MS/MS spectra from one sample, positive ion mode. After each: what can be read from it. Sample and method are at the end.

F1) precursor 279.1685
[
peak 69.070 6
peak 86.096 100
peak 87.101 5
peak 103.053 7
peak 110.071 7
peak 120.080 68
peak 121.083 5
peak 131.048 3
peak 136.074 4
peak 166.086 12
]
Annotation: [M+H]+ of C15H22N2O3; a weak lead is H-Leu-Phe-OH, CC(C)CC(N)C(=O)NC(Cc1ccccc1)C(=O)O or something close to it. Estimated probability 0.68. It comes off at 3.3 min.
Ranked candidates for C15H22N2O3 [M+H]+: H-Leu-Phe-OH, CC(C)CC(N)C(=O)NC(Cc1ccccc1)C(=O)O, p=0.31; Phenylalanylisoleucine, CCC(C)C(NC(=O)C(N)Cc1ccccc1)C(=O)O, p=0.11; H-Ile-Phe, CCC(C)C(N)C(=O)NC(Cc1ccccc1)C(=O)O, p=0.08; H-Phe-Leu-OH, CC(C)CC(NC(=O)C(N)Cc1ccccc1)C(=O)O, p=0.03; other, p=0.47
Annotated peaks: m/z 69.070 C5H9+; m/z 86.096 C5H12N+; m/z 103.053 C8H7+; m/z 166.086 C9H12NO2+

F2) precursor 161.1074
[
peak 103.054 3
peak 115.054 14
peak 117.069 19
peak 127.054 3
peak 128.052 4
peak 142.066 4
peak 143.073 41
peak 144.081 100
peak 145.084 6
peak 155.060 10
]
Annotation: [M+H]+ of C10H12N2, probably Tryptamine, NCCc1c[nH]c2ccccc12. Class: Indoles and derivatives. Estimated probability 0.83. It comes off at 1.2 min.
Ranked candidates for C10H12N2 [M+H]+: Tryptamine, NCCc1c[nH]c2ccccc12, p=0.83; other, p=0.17
Annotated peaks: m/z 115.054 C9H7+ loss of CH6N2; m/z 143.073 C10H9N+•; m/z 144.081 C10H10N+ loss of NH3

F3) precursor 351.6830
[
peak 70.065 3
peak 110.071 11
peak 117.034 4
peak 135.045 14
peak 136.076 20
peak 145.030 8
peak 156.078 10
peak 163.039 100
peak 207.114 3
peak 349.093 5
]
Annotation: By mass alone: 136.076 C8H10NO+, 110.071 C5H8N3+. Often a marker: 136.076 (tyrosine immonium); isomers are possible. It comes off at 1.9 min.

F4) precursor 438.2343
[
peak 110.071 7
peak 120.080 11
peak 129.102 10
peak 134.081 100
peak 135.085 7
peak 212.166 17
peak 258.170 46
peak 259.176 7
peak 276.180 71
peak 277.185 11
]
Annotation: Ion formula probably C19H36NO10+. Estimated probability 0.82. It comes off at 3.0 min.
Annotated peaks: m/z 134.081 C5H12NO3+; m/z 258.170 C13H24NO4+; m/z 276.180 C13H26NO5+

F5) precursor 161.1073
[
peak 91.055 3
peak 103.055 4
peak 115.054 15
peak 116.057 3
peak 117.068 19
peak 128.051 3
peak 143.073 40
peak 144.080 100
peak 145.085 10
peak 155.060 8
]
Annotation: [M+H]+ of C10H12N2, probably Tryptamine, NCCc1c[nH]c2ccccc12. Estimated probability 0.83. It comes off at 1.1 min.
Ranked candidates for C10H12N2 [M+H]+: Tryptamine, NCCc1c[nH]c2ccccc12, p=0.83; other, p=0.17
Annotated peaks: m/z 103.055 C8H7+ loss of C2H6N2; m/z 115.054 C9H7+ loss of CH6N2; m/z 143.073 C10H9N+•; m/z 144.080 C10H10N+ loss of NH3

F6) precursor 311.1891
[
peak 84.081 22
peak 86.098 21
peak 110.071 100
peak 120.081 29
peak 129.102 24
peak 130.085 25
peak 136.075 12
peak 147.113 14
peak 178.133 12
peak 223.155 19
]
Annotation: By mass alone: 84.081 C5H10N+. Often a marker: 84.081 (lysine or pipecolate immonium); isomers are possible. It comes off at 3.2 min.

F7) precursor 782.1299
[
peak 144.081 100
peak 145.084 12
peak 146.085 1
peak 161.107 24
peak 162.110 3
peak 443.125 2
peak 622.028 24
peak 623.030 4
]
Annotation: By mass alone: 161.107 C10H13N2+, 144.081 C10H10N+. It comes off at 1.1 min.

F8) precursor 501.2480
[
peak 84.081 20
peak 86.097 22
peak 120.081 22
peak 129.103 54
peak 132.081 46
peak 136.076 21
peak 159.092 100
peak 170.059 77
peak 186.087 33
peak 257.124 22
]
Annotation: By mass alone: 159.092 C10H11N2+, 136.076 C8H10NO+, 132.081 C9H10N+, 84.081 C5H10N+. Often a marker: 159.092 (tryptophan immonium), 136.076 (tyrosine immonium), 84.081 (lysine or pipecolate immonium); isomers are possible. It comes off at 3.6 min.

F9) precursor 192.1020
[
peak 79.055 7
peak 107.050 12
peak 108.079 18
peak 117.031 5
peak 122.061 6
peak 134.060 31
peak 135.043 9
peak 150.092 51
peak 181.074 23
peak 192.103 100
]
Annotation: Ion formula probably C11H14NO2+. This spectrum alone may not be enough to confirm it. It comes off at 2.7 min.

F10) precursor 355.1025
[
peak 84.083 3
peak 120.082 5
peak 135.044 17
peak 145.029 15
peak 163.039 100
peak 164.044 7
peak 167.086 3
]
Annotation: [M+H]+ of C16H18O9, probably Chlorogenic Acid, O=C(C=Cc1ccc(O)c(O)c1)OC1CC(O)(C(=O)O)CC(O)C1O. Estimated probability 0.71. It comes off at 1.5 min.
Ranked candidates for C16H18O9 [M+H]+: Chlorogenic Acid, O=C(C=Cc1ccc(O)c(O)c1)OC1CC(O)(C(=O)O)CC(O)C1O, p=0.71; Cryptochlorogenic acid, O=C(C=Cc1ccc(O)c(O)c1)OC1C(O)CC(O)(C(=O)O)CC1O, p=0.04; other, p=0.25
Annotated peaks: m/z 135.044 C8H7O2+ from *C=Cc1ccc(O)c(O)c1; m/z 145.029 C9H5O2+; m/z 163.039 C9H7O3+ caffeoyl acylium

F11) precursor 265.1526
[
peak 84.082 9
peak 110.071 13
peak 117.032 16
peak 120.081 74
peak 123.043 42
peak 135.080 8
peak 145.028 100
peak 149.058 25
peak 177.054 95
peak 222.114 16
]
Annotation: No annotation. It comes off at 1.5 min.

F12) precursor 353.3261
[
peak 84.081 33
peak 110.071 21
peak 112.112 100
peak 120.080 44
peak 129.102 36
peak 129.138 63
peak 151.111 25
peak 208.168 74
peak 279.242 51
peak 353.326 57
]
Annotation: Ion formula probably C20H41N4O+. Estimated probability 0.78. It comes off at 3.4 min.
Annotated peaks: m/z 84.081 C5H10N+; m/z 110.071 C5H8N3+; m/z 112.112 C7H14N+; m/z 129.138 C7H17N2+; m/z 151.111 C10H15O+; m/z 208.168 C11H20N4+•; m/z 279.242 C17H31N2O+ loss of C3H10N2; m/z 353.326 C20H41N4O+ precursor

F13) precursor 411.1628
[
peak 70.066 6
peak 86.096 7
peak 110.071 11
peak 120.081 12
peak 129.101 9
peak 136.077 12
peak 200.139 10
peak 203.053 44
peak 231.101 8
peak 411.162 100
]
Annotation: By mass alone: 110.071 C5H8N3+, 86.096 C5H12N+. Often a marker: 110.071 (histidine immonium), 86.096 (leucine or isoleucine immonium); isomers are possible. It comes off at 2.9 min.

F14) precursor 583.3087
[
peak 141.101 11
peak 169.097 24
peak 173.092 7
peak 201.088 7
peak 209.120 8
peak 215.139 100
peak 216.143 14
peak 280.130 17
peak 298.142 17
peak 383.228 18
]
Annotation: Ion formula probably C26H43N6O9+. Estimated probability 0.52. It comes off at 2.9 min.
Ranked candidates: CC(NC(=O)C(C)NC(=O)C1CCCN1)C(=O)NC(CCC(=O)O)C(=O)N1CCCC1C(=O)NC(C(=O)O)C(C)C as [M+H]+, p=0.06; CCC(C)C(NC(=O)C1CCCN1C(=O)C1CCCN1C(=O)C(C)N)C(=O)NC(CCC(=O)O)C(=O)NCC(=O)O as [M+H]+, p=0.04; CC(=O)NC(CCCCN)C(=O)NC(CC(=O)O)C(=O)NC(C(=O)NC(Cc1ccc(O)cc1)C(=O)O)C(C)C as [M+NH4]+, p=0.03; other, p=0.87
Annotated peaks: m/z 169.097 C8H13N2O2+; m/z 173.092 C7H13N2O3+; m/z 201.088 C9H9N6+; m/z 215.139 C10H19N2O3+; m/z 280.130 C13H18N3O4+; m/z 298.142 C18H20NO3+

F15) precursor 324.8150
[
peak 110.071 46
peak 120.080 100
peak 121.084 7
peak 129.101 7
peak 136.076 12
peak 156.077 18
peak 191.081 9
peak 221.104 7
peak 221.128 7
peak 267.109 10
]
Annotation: By mass alone: 110.071 C5H8N3+. Often a marker: 110.071 (histidine immonium); isomers are possible. It comes off at 3.2 min.

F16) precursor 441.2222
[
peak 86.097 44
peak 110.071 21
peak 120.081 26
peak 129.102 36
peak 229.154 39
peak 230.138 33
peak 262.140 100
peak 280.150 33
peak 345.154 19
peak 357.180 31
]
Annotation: By mass alone: 110.071 C5H8N3+, 86.097 C5H12N+. Often a marker: 110.071 (histidine immonium), 86.097 (leucine or isoleucine immonium); isomers are possible. It comes off at 3.5 min.

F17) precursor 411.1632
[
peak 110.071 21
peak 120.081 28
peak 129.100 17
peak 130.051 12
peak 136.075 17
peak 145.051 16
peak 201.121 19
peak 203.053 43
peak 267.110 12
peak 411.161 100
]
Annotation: By mass alone: 110.071 C5H8N3+. Often a marker: 110.071 (histidine immonium); isomers are possible. It comes off at 2.8 min.

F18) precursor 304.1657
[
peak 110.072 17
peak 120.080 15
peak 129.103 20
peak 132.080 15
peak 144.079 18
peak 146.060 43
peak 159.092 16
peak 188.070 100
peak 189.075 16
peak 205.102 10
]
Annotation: [M+H]+ of C16H21N3O3; a weak lead is Val-trp, CC(C)C(N)C(=O)NC(Cc1c[nH]c2ccccc12)C(=O)O or something close to it. Class: Carboxylic acids and derivatives. Estimated probability 0.60. It comes off at 2.9 min.
Ranked candidates for C16H21N3O3 [M+H]+: Val-trp, CC(C)C(N)C(=O)NC(Cc1c[nH]c2ccccc12)C(=O)O, p=0.60; 2-(2-aminopentanoylamino)-3-(1H-indol-3-yl)propanoic acid, CCCC(N)C(=O)NC(Cc1c[nH]c2ccccc12)C(=O)O, p=0.07; tryptophylvaline, CC(C)C(NC(=O)C(N)Cc1c[nH]c2ccccc12)C(=O)O, p=0.04; other, p=0.29
Annotated peaks: m/z 110.072 C5H8N3+; m/z 132.080 C9H10N+; m/z 146.060 C9H8NO+; m/z 159.092 C10H11N2+; m/z 188.070 C11H10NO2+

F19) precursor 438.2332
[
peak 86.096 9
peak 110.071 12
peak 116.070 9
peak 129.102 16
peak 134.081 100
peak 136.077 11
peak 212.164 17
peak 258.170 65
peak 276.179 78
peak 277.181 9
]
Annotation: Ion formula probably C19H36NO10+. Estimated probability 0.82. It comes off at 3.0 min.
Annotated peaks: m/z 86.096 C5H12N+; m/z 116.070 C5H10NO2+; m/z 134.081 C5H12NO3+; m/z 212.164 C12H22NO2+; m/z 258.170 C13H24NO4+; m/z 276.179 C13H26NO5+

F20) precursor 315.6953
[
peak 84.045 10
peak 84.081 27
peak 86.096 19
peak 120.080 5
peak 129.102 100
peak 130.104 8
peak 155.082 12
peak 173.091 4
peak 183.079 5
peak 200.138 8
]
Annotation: By mass alone: 86.096 C5H12N+, 84.081 C5H10N+, 84.045 C4H6NO+. Often a marker: 86.096 (leucine or isoleucine immonium), 84.081 (lysine or pipecolate immonium); isomers are possible. It comes off at 2.4 min.

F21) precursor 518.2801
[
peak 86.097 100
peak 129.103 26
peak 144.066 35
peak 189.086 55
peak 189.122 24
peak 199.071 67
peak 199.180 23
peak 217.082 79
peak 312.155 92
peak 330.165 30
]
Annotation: By mass alone: 144.066 C6H10NO3+, 86.097 C5H12N+. Often a marker: 86.097 (leucine or isoleucine immonium); isomers are possible. It comes off at 3.2 min.

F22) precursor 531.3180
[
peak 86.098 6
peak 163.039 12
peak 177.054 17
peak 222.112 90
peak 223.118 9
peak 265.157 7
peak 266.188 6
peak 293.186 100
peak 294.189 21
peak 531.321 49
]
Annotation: [M+H]+ of C28H42N4O6, probably Kukoamine A, O=C(CCc1ccc(O)c(O)c1)NCCCNCCCCNCCCNC(=O)CCc1ccc(O)c(O)c1. Estimated probability 0.80. It comes off at 1.7 min.
Ranked candidates for C28H42N4O6 [M+H]+: Kukoamine A, O=C(CCc1ccc(O)c(O)c1)NCCCNCCCCNCCCNC(=O)CCc1ccc(O)c(O)c1, p=0.80; Kukoamine B, NCCCN(CCCCNCCCNC(=O)CCc1ccc(O)c(O)c1)C(=O)CCc1ccc(O)c(O)c1, p=0.14; other, p=0.06
Annotated peaks: m/z 163.039 C9H7O3+; m/z 177.054 C10H9O3+; m/z 222.112 C12H16NO3+ from *CCCNC(=O)CCc1ccc(O)c(O)c1; m/z 265.157 C19H21O+; m/z 266.188 C19H24N+; m/z 293.186 C16H25N2O3+ from *CCCCNCCCNC(=O)CCc1ccc(O)c(O)c1; m/z 531.321 C28H43N4O6+ precursor

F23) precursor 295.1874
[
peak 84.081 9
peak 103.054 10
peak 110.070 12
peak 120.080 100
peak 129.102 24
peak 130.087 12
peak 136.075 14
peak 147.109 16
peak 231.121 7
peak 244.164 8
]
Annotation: By mass alone: 130.087 C6H12NO2+, 84.081 C5H10N+. It comes off at 3.4 min.

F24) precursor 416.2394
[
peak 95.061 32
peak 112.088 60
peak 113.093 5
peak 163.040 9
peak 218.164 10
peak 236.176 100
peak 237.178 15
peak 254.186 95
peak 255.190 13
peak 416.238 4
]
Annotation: Ion C19H34N3O7+, likely [M+H]+ of C19H33N3O7; structure open. Estimated probability 0.80. It comes off at 1.6 min.
Annotated peaks: m/z 95.061 C5H7N2+; m/z 218.164 C13H20N3+; m/z 236.176 C13H22N3O+; m/z 254.186 C13H24N3O2+; m/z 416.238 C19H34N3O7+ precursor

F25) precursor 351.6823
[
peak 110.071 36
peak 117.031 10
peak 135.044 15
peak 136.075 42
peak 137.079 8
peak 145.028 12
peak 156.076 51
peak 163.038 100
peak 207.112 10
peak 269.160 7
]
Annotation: By mass alone: 136.075 C8H10NO+, 110.071 C5H8N3+. Often a marker: 136.075 (tyrosine immonium), 110.071 (histidine immonium); isomers are possible. It comes off at 2.5 min.

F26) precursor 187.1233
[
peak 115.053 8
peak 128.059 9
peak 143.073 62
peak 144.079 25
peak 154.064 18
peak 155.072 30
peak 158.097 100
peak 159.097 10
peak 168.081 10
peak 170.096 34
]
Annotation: [M+H]+ of C12H14N2; best candidate, uncertain: Tetrahydroharman, CC1NCCc2c1[nH]c1ccccc21. Estimated probability 0.63. It comes off at 3.0 min.
Ranked candidates for C12H14N2 [M+H]+: Tetrahydroharman, CC1NCCc2c1[nH]c1ccccc21, p=0.63; 1-methyl-2,3,4,5-tetrahydro-1H-pyrido[4,3-b]indole, CC1NCCc2[nH]c3ccccc3c21, p=0.06; other, p=0.31
Annotated peaks: m/z 143.073 C10H9N+•; m/z 155.072 C11H9N+•; m/z 158.097 C11H12N+ loss of CH3N; m/z 170.096 C12H12N+ loss of NH3

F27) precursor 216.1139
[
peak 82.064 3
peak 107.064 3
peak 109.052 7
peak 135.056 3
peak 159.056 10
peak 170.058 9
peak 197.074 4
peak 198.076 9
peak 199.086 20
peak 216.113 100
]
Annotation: Ion formula probably C12H14N3O+. Estimated probability 0.70. It comes off at 2.5 min.
Annotated peaks: m/z 109.052 C6H7NO+•; m/z 135.056 C7H7N2O+ loss of C5H7N; m/z 159.056 C9H7N2O+ loss of C3H7N; m/z 199.086 C12H11N2O+ loss of NH3; m/z 216.113 C12H14N3O+ precursor

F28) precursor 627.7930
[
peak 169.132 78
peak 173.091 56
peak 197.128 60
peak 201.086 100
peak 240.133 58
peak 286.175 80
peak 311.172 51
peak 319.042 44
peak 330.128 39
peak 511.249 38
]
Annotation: By mass alone: 173.091 C7H13N2O3+. It comes off at 3.4 min.

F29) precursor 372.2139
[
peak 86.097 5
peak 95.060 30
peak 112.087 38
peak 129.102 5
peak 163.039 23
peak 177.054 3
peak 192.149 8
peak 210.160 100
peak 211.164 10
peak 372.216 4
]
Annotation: Ion C17H30N3O6+, likely [M+H]+ of C17H29N3O6; structure open. Estimated probability 0.78. It comes off at 1.7 min.
Ranked candidates for C17H29N3O6 [M+H]+: CCCCCC(=O)NCCc1cncn1C1OC(CO)C(O)C(O)C1O (in silico), p=0.13; other, p=0.87
Annotated peaks: m/z 95.060 C5H7N2+; m/z 112.087 C5H10N3+; m/z 163.039 C9H7O3+; m/z 192.149 C11H18N3+; m/z 210.160 C11H20N3O+; m/z 372.216 C17H30N3O6+ precursor

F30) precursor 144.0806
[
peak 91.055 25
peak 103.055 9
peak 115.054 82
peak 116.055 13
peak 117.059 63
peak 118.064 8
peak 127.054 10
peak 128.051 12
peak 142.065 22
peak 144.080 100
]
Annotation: Composition C10H10N+; not identified further. This ion alone may not settle the call. It comes off at 1.2 min.

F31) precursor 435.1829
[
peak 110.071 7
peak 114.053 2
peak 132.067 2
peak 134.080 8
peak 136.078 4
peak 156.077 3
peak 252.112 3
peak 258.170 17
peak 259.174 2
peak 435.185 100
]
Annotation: By mass alone: 134.080 C5H12NO3+, 110.071 C5H8N3+. Often a marker: 110.071 (histidine immonium); isomers are possible. It comes off at 2.7 min.

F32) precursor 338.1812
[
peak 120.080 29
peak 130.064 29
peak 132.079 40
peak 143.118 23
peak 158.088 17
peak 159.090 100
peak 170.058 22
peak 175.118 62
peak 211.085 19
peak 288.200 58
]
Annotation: By mass alone: 143.118 C7H15N2O+, 130.064 C9H8N+. Often a marker: 130.064 (indole methylene); isomers are possible. It comes off at 3.3 min.

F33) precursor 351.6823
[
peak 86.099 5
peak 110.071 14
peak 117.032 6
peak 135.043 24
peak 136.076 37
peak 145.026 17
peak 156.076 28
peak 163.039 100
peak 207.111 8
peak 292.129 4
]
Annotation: By mass alone: 136.076 C8H10NO+. Often a marker: 136.076 (tyrosine immonium); isomers are possible. It comes off at 2.4 min.

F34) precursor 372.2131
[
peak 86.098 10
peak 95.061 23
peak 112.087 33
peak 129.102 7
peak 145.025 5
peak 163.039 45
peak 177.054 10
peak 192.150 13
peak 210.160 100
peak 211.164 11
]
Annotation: Ion C17H30N3O6+, likely [M+H]+ of C17H29N3O6; structure open. Estimated probability 0.76. It comes off at 1.5 min.
Ranked candidates for C17H29N3O6 [M+H]+: CCCCCC(=O)NCCc1cncn1C1OC(CO)C(O)C(O)C1O (in silico), p=0.13; other, p=0.87
Annotated peaks: m/z 112.087 C5H10N3+; m/z 145.025 C4H5N2O4+; m/z 163.039 C9H7O3+; m/z 177.054 C10H9O3+; m/z 192.150 C11H18N3+; m/z 210.160 C11H20N3O+

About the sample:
Source given for the study: food metagenome
Instrument: maXis
Food description: tomato
Extract: ethanol
Method: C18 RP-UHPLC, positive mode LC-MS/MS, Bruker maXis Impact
Material: Tomatoes_canned_low_sodium
Project: GFOP - Food - Plate22 grain complex
Tags: Global FoodOmics, GFOP, grain, complex, metabolome, microbiome
